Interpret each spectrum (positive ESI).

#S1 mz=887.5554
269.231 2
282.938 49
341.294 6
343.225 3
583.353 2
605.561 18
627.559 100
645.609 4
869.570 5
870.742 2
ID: C45H85NaO13P+; most likely C45H85O13P as [M+Na]+. No structure assigned. Class: Glycerophospholipids. This scan alone may not settle the call. RT = 3734 s

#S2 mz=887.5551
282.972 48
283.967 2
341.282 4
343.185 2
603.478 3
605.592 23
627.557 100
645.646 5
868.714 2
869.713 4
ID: C45H85NaO13P+; most likely C45H85O13P as [M+Na]+. No structure assigned. This scan alone may not settle the call. RT = 3664 s

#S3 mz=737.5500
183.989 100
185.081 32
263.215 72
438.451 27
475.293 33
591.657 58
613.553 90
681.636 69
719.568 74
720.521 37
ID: Best ion formula, uncertain: C42H78N2O6P+. This scan alone may not settle the call. RT = 3662 s

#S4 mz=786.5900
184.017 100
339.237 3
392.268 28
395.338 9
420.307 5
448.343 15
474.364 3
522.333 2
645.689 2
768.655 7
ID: Best ion formula, uncertain: C44H85NO8P+. This scan alone may not settle the call. RT = 3641 s

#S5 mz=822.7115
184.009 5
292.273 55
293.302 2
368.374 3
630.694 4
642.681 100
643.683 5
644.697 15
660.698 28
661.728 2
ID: Best ion formula, uncertain: C50H96NO7+. This scan alone may not settle the call. RT = 3651 s

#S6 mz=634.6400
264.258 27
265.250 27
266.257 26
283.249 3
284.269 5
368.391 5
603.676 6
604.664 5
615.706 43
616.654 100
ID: Likely inorganic or metal-containing ion. RT = 3655 s

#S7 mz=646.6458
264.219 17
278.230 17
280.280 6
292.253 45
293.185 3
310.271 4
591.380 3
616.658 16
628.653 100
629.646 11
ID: Best ion formula, uncertain: C43H84NO2+. This scan alone may not settle the call. Some main peaks are unassigned, so the spectrum may be mixed. RT = 3732 s

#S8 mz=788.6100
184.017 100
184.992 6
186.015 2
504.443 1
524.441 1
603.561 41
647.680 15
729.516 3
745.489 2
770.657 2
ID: Best ion formula, uncertain: C44H87NO8P+. RT = 3706 s

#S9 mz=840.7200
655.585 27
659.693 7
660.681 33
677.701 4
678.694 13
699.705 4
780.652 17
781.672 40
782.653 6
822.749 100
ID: The ion is C50H98NO8+. This scan alone may not settle the call. RT = 3644 s

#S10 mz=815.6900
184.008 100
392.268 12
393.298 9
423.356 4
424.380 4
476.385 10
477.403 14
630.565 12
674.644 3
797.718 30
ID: Best ion formula, uncertain: C47H96N2O6P+. This scan alone may not settle the call. RT = 3737 s

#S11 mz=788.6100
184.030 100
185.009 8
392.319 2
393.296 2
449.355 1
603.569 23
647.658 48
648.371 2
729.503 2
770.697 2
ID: Probably PC 36:1, C44H86NO8P, as [M+H]+. This scan alone may not settle the call. RT = 3642 s

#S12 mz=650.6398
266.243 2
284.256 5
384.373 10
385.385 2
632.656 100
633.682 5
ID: Best ion formula, uncertain: C42H84NO3+. This scan alone may not settle the call. RT = 3640 s

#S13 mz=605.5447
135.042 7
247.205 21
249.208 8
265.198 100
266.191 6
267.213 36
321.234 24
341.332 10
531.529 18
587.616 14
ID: Best ion formula, uncertain: C39H73O4+. This scan alone may not settle the call. RT = 3678 s

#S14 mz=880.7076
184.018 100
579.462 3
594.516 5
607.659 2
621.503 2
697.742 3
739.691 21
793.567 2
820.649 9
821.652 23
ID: Best ion formula, uncertain: C52H99NO7P+. RT = 3676 s

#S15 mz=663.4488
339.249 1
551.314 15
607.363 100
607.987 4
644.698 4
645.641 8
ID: The ion is C42H64O4P+. This scan alone may not settle the call. Some main peaks are unassigned, so the spectrum may be mixed. RT = 3724 s

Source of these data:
Source: Homo sapiens
Mass spectrometer: LTQ Orbitrap Velos
Study design: Lipidomics of human 2B4 cells mock-infected or infected with icSARS-CoV or the icSARS-CoV delta ORF6 mutant at MOI 5. Cells were harvested over a time course from 0 to 72 h post-infection, with replicates per group.
Preparation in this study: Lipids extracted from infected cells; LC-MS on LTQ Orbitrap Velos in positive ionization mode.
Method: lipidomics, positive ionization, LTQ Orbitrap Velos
Strain: 2B4
Dose: MOI 5
Treatment: mock infection
Material: cells
Time: 72 h post-infection
Title: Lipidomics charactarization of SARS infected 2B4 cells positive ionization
